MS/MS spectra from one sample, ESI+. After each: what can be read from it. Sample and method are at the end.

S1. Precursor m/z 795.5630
(795.5593,100)[precursor] (497.3099,22) (539.3207,11)[C27H48NaO9+] (81.0700,3)[C6H9+] (243.0848,3)[C9H16NaO6+] (95.0857,3)[C7H11+] (109.1014,2)[C8H13+] (85.0288,2)[C4H5O2+] (97.0288,2)[C5H5O2+] (788.4352,2) (91.0392,2)[C3H7O3+] (227.8116,2) (511.1454,1) (665.9529,1)
Result: C43H80NaO11+; most likely C43H80O11 as [M+Na]+. No structure assigned. Retention 595 s.

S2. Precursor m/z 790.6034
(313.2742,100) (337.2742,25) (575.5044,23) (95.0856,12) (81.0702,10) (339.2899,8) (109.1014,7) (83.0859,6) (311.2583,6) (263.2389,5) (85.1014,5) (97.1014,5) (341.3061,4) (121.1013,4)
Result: Small ions: 109.1014 C8H13+, 95.0856 C7H11+, 83.0859 C6H11+, 81.0702 C6H9+. Formula: undetermined. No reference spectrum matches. Retention 600 s.

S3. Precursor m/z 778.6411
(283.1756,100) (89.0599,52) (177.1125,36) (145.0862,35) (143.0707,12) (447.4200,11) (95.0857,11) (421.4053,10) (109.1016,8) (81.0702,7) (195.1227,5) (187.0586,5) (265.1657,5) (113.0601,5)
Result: Small ions: 145.0862 C7H13O3+, 143.0707 C7H11O3+, 109.1016 C8H13+, 95.0857 C7H11+, 89.0599 C4H9O2+, 81.0702 C6H9+. Commonly read as 89.0599 (polyethylene glycol unit), though other structures fit. Formula: undetermined. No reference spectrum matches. Retention 600 s.

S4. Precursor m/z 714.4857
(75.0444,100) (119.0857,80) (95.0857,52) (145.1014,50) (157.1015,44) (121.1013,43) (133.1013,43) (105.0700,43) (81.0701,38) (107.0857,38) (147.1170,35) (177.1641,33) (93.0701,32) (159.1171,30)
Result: Small ions: 159.1171 C12H15+, 157.1015 C12H13+, 147.1170 C11H15+, 145.1014 C11H13+, 133.1013 C10H13+, 121.1013 C9H13+, 119.0857 C9H11+, 107.0857 C8H11+, 105.0700 C8H9+, 95.0857 C7H11+, 93.0701 C7H9+, 81.0701 C6H9+, 75.0444 C3H7O2+. Ranked ion formulas (unconfirmed): C42H69NO6P+ 0.34. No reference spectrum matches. Retention 601 s.

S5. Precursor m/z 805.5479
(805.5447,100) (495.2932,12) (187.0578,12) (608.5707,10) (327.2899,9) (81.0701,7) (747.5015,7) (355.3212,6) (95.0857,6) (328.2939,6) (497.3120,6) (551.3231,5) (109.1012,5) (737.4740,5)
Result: Small ions: 109.1012 C8H13+, 95.0857 C7H11+, 81.0701 C6H9+. Formula: undetermined. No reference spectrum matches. Retention 602 s.

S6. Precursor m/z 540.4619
(540.4628,100)[precursor] (138.0915,54)[C8H12NO+] (156.1023,35)[C8H14NO2+] (522.4489,31) (174.1127,12)[C8H16NO3+] (126.0915,10)[C7H12NO+] (95.0491,9)[C6H7O+] (139.0755,9)[C8H11O2+] (93.0702,8)[C7H9+] (94.0653,7)[C6H8N+] (110.0967,7)[C7H12N+] (121.0650,7)[C8H9O+] (82.0654,6)[C5H8N+] (120.0810,6)[C8H10N+]
Result: Probably Cer 32:2;O4, C32H61NO5, as [M+H]+. Retention 603 s.

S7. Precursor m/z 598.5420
(580.5316,100)[C36H70NO4+] (290.2846,96)[C20H36N+] (562.5188,57)[C36H68NO3+] (308.2951,39)[C20H38NO+] (326.3057,29)[C20H40NO2+] (264.2679,28) (544.5077,23)[C36H66NO2+] (95.0856,19)[C7H11+] (81.0701,17)[C6H9+] (121.1013,16)[C9H13+] (282.2794,14)[C18H36NO+] (83.0859,13)[C6H11+] (598.5377,12)[precursor] (107.0858,11)[C8H11+]
Result: Probably Cer 36:1;O4, C36H71NO5, as [M+H]+. Retention 604 s.

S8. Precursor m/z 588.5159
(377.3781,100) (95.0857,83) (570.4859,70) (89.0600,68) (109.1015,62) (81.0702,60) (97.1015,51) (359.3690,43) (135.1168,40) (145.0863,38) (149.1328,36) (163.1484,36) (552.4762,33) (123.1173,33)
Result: Small ions: 163.1484 C12H19+, 149.1328 C11H17+, 145.0863 C7H13O3+, 135.1168 C10H15+, 123.1173 C9H15+, 109.1015 C8H13+, 97.1015 C7H13+, 95.0857 C7H11+, 89.0600 C4H9O2+, 81.0702 C6H9+. Commonly read as 89.0600 (polyethylene glycol unit), though other structures fit. Formula: undetermined. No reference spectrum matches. Retention 610 s.

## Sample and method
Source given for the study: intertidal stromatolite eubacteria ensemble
MS platform: Q Exactive
Preparation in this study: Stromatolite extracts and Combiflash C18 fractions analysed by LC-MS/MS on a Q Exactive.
This injection: setting: intertidal pool
Study: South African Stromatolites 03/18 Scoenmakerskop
